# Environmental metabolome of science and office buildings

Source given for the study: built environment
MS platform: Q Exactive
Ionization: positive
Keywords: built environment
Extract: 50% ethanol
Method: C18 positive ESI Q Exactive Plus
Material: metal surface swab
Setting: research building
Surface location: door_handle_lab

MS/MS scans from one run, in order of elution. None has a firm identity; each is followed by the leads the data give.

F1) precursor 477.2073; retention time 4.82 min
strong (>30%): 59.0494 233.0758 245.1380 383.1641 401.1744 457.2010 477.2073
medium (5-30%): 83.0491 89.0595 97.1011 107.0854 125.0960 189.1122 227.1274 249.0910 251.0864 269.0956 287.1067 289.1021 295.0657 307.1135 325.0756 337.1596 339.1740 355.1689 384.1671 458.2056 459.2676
Losses from the precursor: HF to 457.2010. Small ions: 125.0960 C8H13O+, 107.0854 C8H11+, 97.1011 C7H13+, 89.0595 C4H9O2+, 83.0491 C5H7O+, 59.0494 C3H7O+.

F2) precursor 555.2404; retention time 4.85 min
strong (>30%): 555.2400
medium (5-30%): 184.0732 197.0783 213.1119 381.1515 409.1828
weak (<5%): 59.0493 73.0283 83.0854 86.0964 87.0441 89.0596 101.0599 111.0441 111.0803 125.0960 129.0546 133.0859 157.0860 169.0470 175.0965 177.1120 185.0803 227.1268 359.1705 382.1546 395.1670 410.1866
Tentative formulas, best first: C25H40NaO12+, score 0.30. Losses from the precursor: C6H10O4 to 409.1828. Small ions: 157.0860 C8H13O3+, 133.0859 C6H13O3+, 111.0803 C7H11O+, 111.0441 C6H7O2+, 89.0596 C4H9O2+, 83.0854 C6H11+.

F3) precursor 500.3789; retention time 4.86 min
strong (>30%): 59.0494 [C3H7O+] 117.0909 [C6H13O2+]
medium (5-30%): 57.0338 [C3H5O+] 115.0753 [C6H11O2+] 175.1327 [C9H19O3+] 233.1746 [C12H25O4+]
weak (<5%): 89.0597 99.0804 483.3539
Likely PPG (8), CC(O)COC(C)COC(C)COC(C)COC(C)COC(C)COC(C)COC(C)CO (C24H50O9, [M+NH4]+). Class: Organooxygen compounds.
Possible structures for C24H50O9 [M+NH4]+ (probability): PPG (8), CC(O)COC(C)COC(C)COC(C)COC(C)COC(C)COC(C)COC(C)CO: 72%; CC(O)COC(C)COC(C)COC(C)COCC(C)OCC(C)OCC(C)OCC(C)O: 6%; not listed: 22%

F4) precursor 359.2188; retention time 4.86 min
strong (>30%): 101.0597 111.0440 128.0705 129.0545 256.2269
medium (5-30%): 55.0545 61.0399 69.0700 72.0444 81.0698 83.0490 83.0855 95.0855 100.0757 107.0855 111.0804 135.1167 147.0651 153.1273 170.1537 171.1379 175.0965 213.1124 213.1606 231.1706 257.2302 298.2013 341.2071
Losses from the precursor: H2O to 341.2071, C6H10O4 to 213.1606. Small ions: 171.1379 C10H19O2+, 170.1537 C10H20NO+, 153.1273 C10H17O+, 147.0651 C6H11O4+, 135.1167 C10H15+, 129.0545 C6H9O3+, 128.0705 C6H10NO2+, 111.0804 C7H11O+, 111.0440 C6H7O2+, 107.0855 C8H11+, 101.0597 C5H9O2+, 100.0757 C5H10NO+, 95.0855 C7H11+, 83.0855 C6H11+, 83.0490 C5H7O+, 81.0698 C6H9+, 72.0444 C3H6NO+, 69.0700 C5H9+, 55.0545 C4H7+.

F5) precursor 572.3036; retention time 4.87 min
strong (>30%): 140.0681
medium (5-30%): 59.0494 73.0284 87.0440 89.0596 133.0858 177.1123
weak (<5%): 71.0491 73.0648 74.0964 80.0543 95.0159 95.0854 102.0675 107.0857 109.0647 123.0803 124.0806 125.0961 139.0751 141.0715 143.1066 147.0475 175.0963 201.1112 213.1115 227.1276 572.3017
Tentative formulas, best first: C26H47NNaO11+, score 0.11. Small ions: 133.0858 C6H13O3+, 89.0596 C4H9O2+, 87.0440 C4H7O2+, 73.0284 C3H5O2+, 59.0494 C3H7O+.

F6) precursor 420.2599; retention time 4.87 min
strong (>30%): 95.0855 [C7H11+] 125.0960 [C8H13O+] 189.1120 [C9H17O4+] 213.1121 [C11H17O4+] 215.1274 [C11H19O4+] 227.1275 [C12H19O4+] 245.1377 [C12H21O5+] 385.2217 [C20H33O7+ loss of H2O + NH3]
medium (5-30%): 67.0543 [C5H7+] 81.0699 [C6H9+] 83.0854 [C6H11+] 93.0699 [C7H9+] 97.1013 [C7H13+] 107.0856 [C8H11+] 109.1011 [C8H13+] 111.0804 [C7H11O+] 123.0418 139.1116 [C9H15O+] 159.1011 [C8H15O3+] 175.0959 [C8H15O4+] 203.1277 [C10H19O4+] 209.0777 217.1427 [C11H21O4+] 228.1311 229.1432 [C12H21O4+] 231.1219 [C11H19O5+] 363.2138 386.2255
Tentative composition C20H38NO8+.

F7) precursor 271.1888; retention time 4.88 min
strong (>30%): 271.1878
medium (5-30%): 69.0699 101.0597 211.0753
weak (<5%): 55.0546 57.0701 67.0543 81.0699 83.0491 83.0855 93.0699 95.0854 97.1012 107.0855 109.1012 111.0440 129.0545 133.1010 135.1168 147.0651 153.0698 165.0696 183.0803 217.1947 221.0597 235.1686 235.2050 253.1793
Losses from the precursor: H2O to 253.1793. Small ions: 147.0651 C6H11O4+, 135.1168 C10H15+, 129.0545 C6H9O3+, 111.0440 C6H7O2+, 109.1012 C8H13+, 107.0855 C8H11+, 101.0597 C5H9O2+, 97.1012 C7H13+, 95.0854 C7H11+, 93.0699 C7H9+, 83.0855 C6H11+, 83.0491 C5H7O+, 81.0699 C6H9+, 69.0699 C5H9+, 67.0543 C5H7+, 57.0701 C4H9+, 55.0546 C4H7+.

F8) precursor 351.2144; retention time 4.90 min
strong (>30%): 351.2138 [C18H32NaO5+ precursor]
medium (5-30%): 101.0596 [C5H9O2+]
weak (<5%): 55.0545 [C4H7+] 71.0492 [C4H7O+] 81.0698 [C6H9+] 83.0491 [C5H7O+] 83.0854 [C6H11+] 85.0648 [C5H9O+] 93.0699 [C7H9+] 95.0854 [C7H11+] 99.0439 [C5H7O2+] 99.0802 [C6H11O+] 107.0852 [C8H11+] 109.0647 [C7H9O+] 119.0855 [C9H11+] 121.1008 [C9H13+] 123.0804 [C8H11O+] 125.0958 [C8H13O+] 133.1009 [C10H13+] 137.0958 [C9H13O+] 149.0955 [C10H13O+] 163.1116 [C11H15O+] 165.0908 [C10H13O2+] 183.1012 [C10H15O3+] 195.1009 [C11H15O3+] 315.1941 319.0968 333.2050
Ion C18H32NaO5+, likely [M+Na]+ of C18H32O5; structure open. Another ion of the same compound would help confirm this.

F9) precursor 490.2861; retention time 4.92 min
strong (>30%): 89.0596 [C4H9O2+] 93.0366 119.0522 133.0858 [C6H13O3+] 147.0470 163.0783 167.0553 [C5H11O6+] 195.0502 [C6H11O7+] 335.1823
medium (5-30%): 71.0491 [C4H7O+] 73.0283 [C3H5O2+] 75.0260 87.0440 [C4H7O2+] 95.0158 107.0854 [C8H11+] 116.0524 121.0315 125.0960 [C8H13O+] 149.0447 [C5H9O5+] 165.0572 169.0342 [C4H9O7+] 177.1119 [C8H17O4+] 189.1118 [C9H17O4+] 207.1043 [C15H13N+•] 227.1271 [C12H19O4+] 237.0974 [C9H17O7+] 251.1290 381.2293
Tentative composition C20H44NO12+. The call may need more than this one scan.

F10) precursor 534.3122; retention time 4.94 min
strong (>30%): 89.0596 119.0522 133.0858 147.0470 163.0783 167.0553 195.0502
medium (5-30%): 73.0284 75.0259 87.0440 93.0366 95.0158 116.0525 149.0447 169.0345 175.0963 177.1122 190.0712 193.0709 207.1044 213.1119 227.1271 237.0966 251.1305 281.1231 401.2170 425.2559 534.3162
Small ions: 149.0447 C5H9O5+, 133.0858 C6H13O3+, 89.0596 C4H9O2+, 87.0440 C4H7O2+, 73.0284 C3H5O2+.

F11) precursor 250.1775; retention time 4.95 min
strong (>30%): 250.1774 [C13H25NNaO2+ precursor]
medium (5-30%): 59.0494 [C3H7O+]
weak (<5%): 57.0701 [C4H9+] 81.0698 [C6H9+] 85.0647 [C5H9O+] 93.0697 [C7H9+] 95.0494 [C6H7O+] 95.0853 [C7H11+] 99.0439 [C5H7O2+] 105.0697 [C8H9+] 107.0854 [C8H11+] 109.0647 [C7H9O+] 109.1011 [C8H13+] 111.0803 [C7H11O+] 119.0854 [C9H11+] 121.1010 [C9H13+] 123.0805 [C8H11O+] 125.0961 [C8H13O+] 131.0851 [C10H11+] 133.1008 [C10H13+] 135.0802 [C9H11O+] 145.1009 [C11H13+] 147.1167 [C11H15+] 149.0957 [C10H13O+] 163.1112 [C11H15O+ loss of C2H10NNaO] 193.0852 231.1377 233.1530
Tentatively 13-aminotridec-8-enoic acid, NCCCCC=CCCCCCCC(=O)O or a related isomer (C13H25NO2, [M+Na]+). Another ion of the same compound would help confirm this.

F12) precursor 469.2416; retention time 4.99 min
strong (>30%): 125.0960 [C8H13O+] 469.2414 [C24H37O9+ precursor]
medium (5-30%): 55.0545 [C4H7+] 59.0493 [C3H7O+] 73.0646 [C4H9O+] 81.0698 [C6H9+] 83.0854 [C6H11+] 89.0596 [C4H9O2+] 93.0698 [C7H9+] 97.1011 [C7H13+] 101.0596 [C5H9O2+] 107.0855 [C8H11+] 133.1011 [C10H13+] 151.1115 [C10H15O+] 161.0960 [C11H13O+] 179.1066 [C11H15O2+] 189.0916 [C12H13O2+] 189.1120 [C9H17O4+] 211.0938 225.1107 227.1273 [C12H19O4+] 281.1355
weak (<5%): 67.0542 [C5H7+] 99.0439 [C5H7O2+] 109.0648 [C7H9O+] 119.0525 119.0854 [C9H11+] 133.0860 [C6H13O3+]
Tentative composition C24H37O9+.

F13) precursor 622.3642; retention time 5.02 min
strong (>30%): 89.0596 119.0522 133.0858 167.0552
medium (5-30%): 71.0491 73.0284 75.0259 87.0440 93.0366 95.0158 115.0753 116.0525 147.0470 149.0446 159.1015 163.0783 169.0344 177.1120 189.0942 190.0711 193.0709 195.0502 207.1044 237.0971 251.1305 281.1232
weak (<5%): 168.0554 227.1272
Small ions: 159.1015 C8H15O3+, 149.0446 C5H9O5+, 133.0858 C6H13O3+, 115.0753 C6H11O2+, 89.0596 C4H9O2+, 87.0440 C4H7O2+, 73.0284 C3H5O2+, 71.0491 C4H7O+.

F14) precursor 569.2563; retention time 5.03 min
strong (>30%): 569.2542 [C26H42NaO12+ precursor]
medium (5-30%): 183.0627 [C7H12NaO4+] 197.0783 [C8H14NaO4+] 211.0939 [C9H16NaO4+] 381.1512 [C17H26NaO8+] 395.1667 [C18H28NaO8+] 409.1824 [C19H30NaO8+] 423.1982 [C20H32NaO8+]
weak (<5%): 59.0493 [C3H7O+] 83.0854 [C6H11+] 87.0440 [C4H7O2+] 89.0596 [C4H9O2+] 97.0646 [C6H9O+] 97.1011 [C7H13+] 107.0854 [C8H11+] 111.0804 [C7H11O+] 123.0802 [C8H11O+] 125.0959 [C8H13O+] 139.0753 [C8H11O2+] 143.0700 [C7H11O3+] 169.0470 [C6H10NaO4+] 175.0967 [C8H15O4+] 189.1120 [C9H17O4+] 199.0962 [C10H15O4+] 213.1120 [C11H17O4+] 227.1276 [C12H19O4+] 251.1251 [C12H20NaO4+] 252.1284
Ion C26H42NaO12+, likely [M+Na]+ of C26H42O12; structure open.

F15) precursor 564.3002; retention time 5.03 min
strong (>30%): 143.0701 [C7H11O3+] 175.0964 [C8H15O4+] 189.1119 [C9H17O4+] 199.0963 [C10H15O4+] 213.1119 [C11H17O4+] 227.1275 [C12H19O4+] 383.2058 [C20H31O7+] 387.2004 [C19H31O8+] 401.2163 [C20H33O8+]
medium (5-30%): 83.0854 [C6H11+] 89.0596 [C4H9O2+] 97.1011 [C7H13+] 111.0803 [C7H11O+] 125.0595 [C7H9O2+] 125.0960 [C8H13O+] 139.0750 [C8H11O2+] 157.0861 [C8H13O3+] 161.0803 [C7H13O4+] 185.0808 [C9H13O4+] 217.1065 [C10H17O5+] 231.1220 [C11H19O5+] 245.1379 [C12H21O5+] 351.1793 359.1696 [C17H27O8+] 369.1905 [C19H29O7+] 373.1853 [C18H29O8+] 511.2531 [C26H39O10+ loss of 2 H2O + NH3] 529.2631 [C26H41O11+ loss of H2O + NH3]
Ion C26H46NO12+, likely [M+NH4]+ of C26H42O12; structure open.

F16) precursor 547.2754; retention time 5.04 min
strong (>30%): 125.0960 [C8H13O+] 175.0964 [C8H15O4+] 189.1120 [C9H17O4+] 199.0963 [C10H15O4+] 213.1118 [C11H17O4+] 227.1275 [C12H19O4+] 383.2060 [C20H31O7+] 401.2167 [C20H33O8+]
medium (5-30%): 59.0494 [C3H7O+] 69.0699 [C5H9+] 83.0854 [C6H11+] 89.0595 [C4H9O2+] 97.1011 [C7H13+] 107.0854 [C8H11+] 111.0440 [C6H7O2+] 111.0803 [C7H11O+] 143.0702 [C7H11O3+] 157.0857 [C8H13O3+] 161.0804 [C7H13O4+] 185.0808 [C9H13O4+] 231.1221 [C11H19O5+] 245.1375 [C12H21O5+] 359.1697 [C17H27O8+] 369.1899 [C19H29O7+] 373.1857 [C18H29O8+] 387.2009 [C19H31O8+] 511.2528 [C26H39O10+ loss of 2 H2O] 529.2639 [C26H41O11+ loss of H2O]
Tentative composition C26H43O12+. Another ion of the same compound would help confirm this.

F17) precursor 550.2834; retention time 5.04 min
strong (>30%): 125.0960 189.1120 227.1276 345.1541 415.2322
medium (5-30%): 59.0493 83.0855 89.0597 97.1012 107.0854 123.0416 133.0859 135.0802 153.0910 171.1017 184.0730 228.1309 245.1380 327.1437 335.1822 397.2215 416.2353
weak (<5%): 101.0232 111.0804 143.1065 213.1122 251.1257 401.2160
Small ions: 171.1017 C9H15O3+, 153.0910 C9H13O2+, 135.0802 C9H11O+, 133.0859 C6H13O3+, 125.0960 C8H13O+, 107.0854 C8H11+, 97.1012 C7H13+, 89.0597 C4H9O2+, 83.0855 C6H11+, 59.0493 C3H7O+.

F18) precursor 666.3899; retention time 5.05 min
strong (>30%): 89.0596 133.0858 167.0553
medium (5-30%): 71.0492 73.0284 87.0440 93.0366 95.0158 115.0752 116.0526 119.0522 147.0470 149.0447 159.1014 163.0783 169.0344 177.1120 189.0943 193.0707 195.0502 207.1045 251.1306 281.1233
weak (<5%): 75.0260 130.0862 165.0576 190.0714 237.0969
Tentative formulas, best first: C32H60NO11S+, score 0.09. Small ions: 159.1014 C8H15O3+, 149.0447 C5H9O5+, 133.0858 C6H13O3+, 115.0752 C6H11O2+, 89.0596 C4H9O2+, 87.0440 C4H7O2+, 73.0284 C3H5O2+, 71.0492 C4H7O+.

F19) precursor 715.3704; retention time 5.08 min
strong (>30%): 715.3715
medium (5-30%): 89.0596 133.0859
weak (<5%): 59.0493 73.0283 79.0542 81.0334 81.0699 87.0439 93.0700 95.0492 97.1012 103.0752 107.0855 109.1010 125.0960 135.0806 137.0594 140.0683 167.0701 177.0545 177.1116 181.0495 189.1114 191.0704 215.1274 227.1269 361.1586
Tentative formulas, best first: C39H55O12+, score 0.20. Small ions: 135.0806 C9H11O+, 133.0859 C6H13O3+, 125.0960 C8H13O+, 109.1010 C8H13+, 107.0855 C8H11+, 103.0752 C5H11O2+, 97.1012 C7H13+, 95.0492 C6H7O+, 93.0700 C7H9+, 89.0596 C4H9O2+, 87.0439 C4H7O2+, 81.0699 C6H9+, 81.0334 C5H5O+, 79.0542 C6H7+, 73.0283 C3H5O2+, 59.0493 C3H7O+.
